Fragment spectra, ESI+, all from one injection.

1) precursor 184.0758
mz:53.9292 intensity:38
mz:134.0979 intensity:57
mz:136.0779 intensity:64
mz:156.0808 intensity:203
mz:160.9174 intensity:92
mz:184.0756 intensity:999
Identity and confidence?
Likely formula C12H9NO ([M+H]+, ion C12H10NO+). Retention 0.9 min.

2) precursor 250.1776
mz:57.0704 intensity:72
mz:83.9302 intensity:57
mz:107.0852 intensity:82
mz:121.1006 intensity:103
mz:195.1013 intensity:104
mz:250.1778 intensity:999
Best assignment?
Ion formula C13H25NNaO2+; adduct and structure open. This ion alone may not settle the call. Estimated probability 0.93. Retention 4.6 min.
Peak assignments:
m/z 57.0704 C4H9+
m/z 107.0852 C8H11+
m/z 121.1006 C9H13+
m/z 250.1778 C13H25NNaO2+ (precursor)

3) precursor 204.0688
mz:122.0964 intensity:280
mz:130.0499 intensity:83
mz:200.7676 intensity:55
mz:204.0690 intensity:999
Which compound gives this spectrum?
Ion formula probably C8H14NO3S+. Estimated probability 0.64. Retention 2.0 min.
Peak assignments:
m/z 122.0964 C8H12N+ (loss of H2O3S)
m/z 130.0499 C5H8NO3+ (loss of C3H6S)
m/z 204.0690 C8H14NO3S+ (precursor)

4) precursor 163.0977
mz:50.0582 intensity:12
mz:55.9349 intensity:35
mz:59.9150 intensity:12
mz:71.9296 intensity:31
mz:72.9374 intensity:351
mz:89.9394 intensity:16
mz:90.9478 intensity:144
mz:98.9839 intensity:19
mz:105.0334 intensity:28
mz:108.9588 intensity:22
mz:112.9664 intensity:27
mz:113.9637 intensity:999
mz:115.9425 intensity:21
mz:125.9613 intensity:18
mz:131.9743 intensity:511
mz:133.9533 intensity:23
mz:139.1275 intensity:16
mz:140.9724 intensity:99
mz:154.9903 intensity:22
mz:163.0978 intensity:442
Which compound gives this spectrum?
Ion formula probably C8H11N4+. The call may need more than this one scan. Much of the strong signal is not assigned to this ion. Retention 9.0 min.

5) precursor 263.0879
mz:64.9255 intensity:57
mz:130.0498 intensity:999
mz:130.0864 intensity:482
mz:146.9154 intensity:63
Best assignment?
Likely formula C9H14N2O7 ([M+H]+, ion C9H15N2O7+). Likely class: Carboxylic acids and derivatives. A better scan would help confirm this. Estimated probability 0.81. Retention 0.8 min.
Peak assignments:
m/z 130.0498 C5H8NO3+
m/z 130.0864 C6H12NO2+

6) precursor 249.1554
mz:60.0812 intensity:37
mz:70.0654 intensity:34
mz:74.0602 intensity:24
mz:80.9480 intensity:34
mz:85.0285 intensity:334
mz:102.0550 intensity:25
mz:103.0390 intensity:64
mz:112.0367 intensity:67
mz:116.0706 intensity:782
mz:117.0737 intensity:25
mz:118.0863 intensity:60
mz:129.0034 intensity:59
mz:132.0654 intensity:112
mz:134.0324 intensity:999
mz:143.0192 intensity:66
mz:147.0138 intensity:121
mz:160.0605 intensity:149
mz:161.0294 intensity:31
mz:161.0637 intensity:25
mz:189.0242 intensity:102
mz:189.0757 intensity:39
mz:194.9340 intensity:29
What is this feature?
Fragments with one fitting formula: 160.0605 C6H10NO4+, 132.0654 C5H10NO3+, 118.0863 C5H12NO2+, 116.0706 C5H10NO2+, 85.0285 C4H5O2+. Retention 0.3 min.

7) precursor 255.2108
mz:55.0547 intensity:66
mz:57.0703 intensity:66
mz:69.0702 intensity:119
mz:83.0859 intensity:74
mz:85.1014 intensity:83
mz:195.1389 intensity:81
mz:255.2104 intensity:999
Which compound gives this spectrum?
Ion formula probably C19H27+. Estimated probability 0.50. Retention 6.5 min.
Peak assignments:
m/z 55.0547 C4H7+
m/z 57.0703 C4H9+
m/z 69.0702 C5H9+
m/z 83.0859 C6H11+
m/z 85.1014 C6H13+
m/z 255.2104 C19H27+ (precursor)

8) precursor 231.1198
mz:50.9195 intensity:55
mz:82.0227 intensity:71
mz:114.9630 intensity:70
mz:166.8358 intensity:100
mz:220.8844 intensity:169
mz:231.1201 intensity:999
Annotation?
Ion formula C9H20NaO5+; adduct and structure open. This ion alone may not settle the call. Retention 1.3 min.

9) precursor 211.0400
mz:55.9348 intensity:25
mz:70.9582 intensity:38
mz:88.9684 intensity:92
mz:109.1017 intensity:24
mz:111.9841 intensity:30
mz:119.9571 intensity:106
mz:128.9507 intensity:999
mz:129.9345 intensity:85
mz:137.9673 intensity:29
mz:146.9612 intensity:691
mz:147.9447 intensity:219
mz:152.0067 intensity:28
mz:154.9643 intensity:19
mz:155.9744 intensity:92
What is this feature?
Likely inorganic or metal-containing ion. Estimated probability 0.80. Retention 8.3 min.

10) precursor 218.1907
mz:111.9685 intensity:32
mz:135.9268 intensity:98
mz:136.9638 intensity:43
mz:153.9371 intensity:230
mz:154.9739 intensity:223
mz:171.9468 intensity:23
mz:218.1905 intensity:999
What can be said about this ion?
Likely inorganic or metal-containing ion. Estimated probability 0.80. Retention 8.5 min.

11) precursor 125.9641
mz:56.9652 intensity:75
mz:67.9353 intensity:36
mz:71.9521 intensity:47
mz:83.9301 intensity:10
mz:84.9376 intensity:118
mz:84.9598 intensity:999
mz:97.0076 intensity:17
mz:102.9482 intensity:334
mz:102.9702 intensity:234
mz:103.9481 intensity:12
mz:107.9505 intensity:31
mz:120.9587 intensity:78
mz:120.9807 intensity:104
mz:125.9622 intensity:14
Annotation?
Likely inorganic or metal-containing ion. Estimated probability 0.80. Retention 1.5 min.

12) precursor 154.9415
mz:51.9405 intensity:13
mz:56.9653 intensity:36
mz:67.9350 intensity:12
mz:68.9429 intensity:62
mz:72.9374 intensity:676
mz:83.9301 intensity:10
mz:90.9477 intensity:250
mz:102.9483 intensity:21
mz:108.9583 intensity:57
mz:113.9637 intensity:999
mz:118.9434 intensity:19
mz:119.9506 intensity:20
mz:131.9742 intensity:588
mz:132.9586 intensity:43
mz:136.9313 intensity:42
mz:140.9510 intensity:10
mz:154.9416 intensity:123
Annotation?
Likely inorganic or metal-containing ion. Estimated probability 0.80. Retention 0.9 min.

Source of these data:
Source: Rattus norvegicus
MS platform: Q Exactive
Preparation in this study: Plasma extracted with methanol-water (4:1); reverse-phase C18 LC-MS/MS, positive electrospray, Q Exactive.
This injection: method: C18 reverse phase, positive mode, Q Exactive; light cycle: normal light-dark; time: day 60; treatment: prebiotic diet; material: blood plasma; extract: methanol-water (4:1); strain: Sprague-Dawley; latitude and longitude as deposited: 40.10 N, 102.50 W
Title: ONR Primary - Rat - plasma
